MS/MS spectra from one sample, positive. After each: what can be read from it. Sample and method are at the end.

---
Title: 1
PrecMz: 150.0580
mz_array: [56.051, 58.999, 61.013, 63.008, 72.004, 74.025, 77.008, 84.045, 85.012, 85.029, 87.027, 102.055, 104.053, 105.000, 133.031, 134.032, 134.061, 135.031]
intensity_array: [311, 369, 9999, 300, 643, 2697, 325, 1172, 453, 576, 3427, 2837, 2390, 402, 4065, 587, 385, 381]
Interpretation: Ion formula C5H12NO2S+; adduct and structure open. A better scan would help confirm this. It comes off at 0.3 min.

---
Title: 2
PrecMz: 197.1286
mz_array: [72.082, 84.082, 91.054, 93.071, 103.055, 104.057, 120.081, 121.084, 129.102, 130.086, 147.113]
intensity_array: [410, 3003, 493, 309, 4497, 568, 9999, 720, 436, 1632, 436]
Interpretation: [M+NH4]+ of C10H13NO2; a weak lead is Methyl l-phenylalaninate, COC(=O)C(N)Cc1ccccc1 or something close to it. It comes off at 0.4 min.
Ranked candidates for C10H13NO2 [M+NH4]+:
- Methyl l-phenylalaninate, COC(=O)C(N)Cc1ccccc1 43%
- N-(2-hydroxy-2-phenylethyl)acetamide, CC(=O)NCC(O)c1ccccc1 4%
- none of these 53%
Peaks:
- 84.082: C5H10N+ (C5H7NO2 lost)
- 91.054: C7H7+ (C3H10N2O2 lost)
- 103.055: C8H7+ (C2H10N2O2 lost)
- 130.086: C6H12NO2+ (C4H5N lost)
- 147.113: C6H15N2O2+ (C4H2 lost)

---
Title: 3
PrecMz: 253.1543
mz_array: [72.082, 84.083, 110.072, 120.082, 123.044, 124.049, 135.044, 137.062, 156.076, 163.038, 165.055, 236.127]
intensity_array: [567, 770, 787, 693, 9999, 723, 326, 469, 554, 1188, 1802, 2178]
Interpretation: [M+H]+ of C13H20N2O3, probably N-(4-aminobutyl)-3-(3,4-dihydroxyphenyl)propanimidic acid, NCCCCNC(=O)CCc1ccc(O)c(O)c1. It comes off at 0.5 min.
Ranked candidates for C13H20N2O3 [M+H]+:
- N-(4-aminobutyl)-3-(3,4-dihydroxyphenyl)propanimidic acid, NCCCCNC(=O)CCc1ccc(O)c(O)c1 71%
- none of these 29%
Peaks:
- 123.044: C7H7O2+ (piece *Cc1ccc(O)c(O)c1)
- 165.055: C9H9O3+ (piece *C(=O)CCc1ccc(O)c(O)c1)
- 236.127: C13H18NO3+ (NH3 lost)

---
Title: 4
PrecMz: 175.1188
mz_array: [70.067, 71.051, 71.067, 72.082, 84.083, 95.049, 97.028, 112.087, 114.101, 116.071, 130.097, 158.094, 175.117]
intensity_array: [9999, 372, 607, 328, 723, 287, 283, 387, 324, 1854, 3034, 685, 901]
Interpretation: [M+H]+ of C6H14N4O2, probably Arginine, NC(N)=NCCCC(N)C(=O)O. Some main peaks are unassigned, so the spectrum may be mixed. It comes off at 0.2 min.

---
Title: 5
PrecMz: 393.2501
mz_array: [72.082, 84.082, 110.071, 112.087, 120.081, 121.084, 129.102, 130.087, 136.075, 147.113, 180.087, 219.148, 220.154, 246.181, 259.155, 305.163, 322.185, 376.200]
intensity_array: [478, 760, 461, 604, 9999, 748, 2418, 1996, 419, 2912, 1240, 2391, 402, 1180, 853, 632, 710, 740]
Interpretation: [M+H]+ of C20H32N4O4; probably phenylalanylvalyllysine, CC(C)C(NC(=O)C(N)Cc1ccccc1)C(=O)NC(CCCCN)C(=O)O or a near isomer. It comes off at 0.5 min.
Ranked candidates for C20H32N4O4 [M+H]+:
- phenylalanylvalyllysine, CC(C)C(NC(=O)C(N)Cc1ccccc1)C(=O)NC(CCCCN)C(=O)O 72%
- none of these 28%
Peaks:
- 110.071: C5H8N3+
- 112.087: C5H10N3+
- 130.087: C6H12NO2+
- 147.113: C6H15N2O2+
- 219.148: C13H19N2O+ (C7H14N2O3 lost)
- 246.181: C11H24N3O3+ (C9H9NO lost)
- 259.155: C14H19N4O+ (C6H14O3 lost)

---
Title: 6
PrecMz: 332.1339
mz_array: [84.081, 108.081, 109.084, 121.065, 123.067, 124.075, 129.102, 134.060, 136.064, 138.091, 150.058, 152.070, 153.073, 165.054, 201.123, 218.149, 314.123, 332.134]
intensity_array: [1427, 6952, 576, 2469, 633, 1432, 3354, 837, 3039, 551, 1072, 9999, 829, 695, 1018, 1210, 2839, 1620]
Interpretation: [M+H]+ of C14H21NO8; a weak lead is Pyridoxine + O-Hex, Cc1ncc(COC2OC(CO)C(O)C(O)C2O)c(CO)c1O or something close to it. It comes off at 0.3 min.
Ranked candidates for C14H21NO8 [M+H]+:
- Pyridoxine + O-Hex, Cc1ncc(COC2OC(CO)C(O)C(O)C2O)c(CO)c1O 15%
- Cc1ncc(COCC2OC(O)C(O)C(O)C2O)c(CO)c1O 8%
- Cc1ncc(COC2(CO)OC(CO)C(O)C2O)c(CO)c1O 4%
- none of these 73%
Peaks:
- 84.081: C5H10N+
- 108.081: C7H10N+
- 121.065: C8H9O+
- 124.075: C7H10NO+
- 134.060: C8H8NO+ (C6H14O7 lost)
- 138.091: C8H12NO+ (C6H10O7 lost)
- 152.070: C8H10NO2+ (C6H12O6 lost)
- 165.054: C9H9O3+ (C5H13NO5 lost)
- 314.123: C14H20NO7+ (H2O lost)
- 332.134: precursor

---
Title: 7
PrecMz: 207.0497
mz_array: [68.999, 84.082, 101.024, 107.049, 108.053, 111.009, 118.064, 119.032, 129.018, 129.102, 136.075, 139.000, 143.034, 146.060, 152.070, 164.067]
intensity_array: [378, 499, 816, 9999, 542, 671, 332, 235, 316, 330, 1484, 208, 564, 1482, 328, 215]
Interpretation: C7H11O7+; most likely C7H10O7 as [M+H]+. No structure assigned. It comes off at 0.5 min.

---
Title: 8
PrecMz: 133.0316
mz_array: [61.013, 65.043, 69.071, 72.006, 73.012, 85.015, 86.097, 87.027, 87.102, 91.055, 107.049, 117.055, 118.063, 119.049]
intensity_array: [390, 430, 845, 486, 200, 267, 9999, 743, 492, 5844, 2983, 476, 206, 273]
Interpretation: Not annotated. It comes off at 0.3 min.

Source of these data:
Organism or sample type: Solanum tuberosum
Instrument: maXis
Preparation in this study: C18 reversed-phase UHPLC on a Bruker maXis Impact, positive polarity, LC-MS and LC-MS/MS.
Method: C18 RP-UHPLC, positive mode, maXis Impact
Dataset: Food potato 2018
Keywords: Food, potato
Accession: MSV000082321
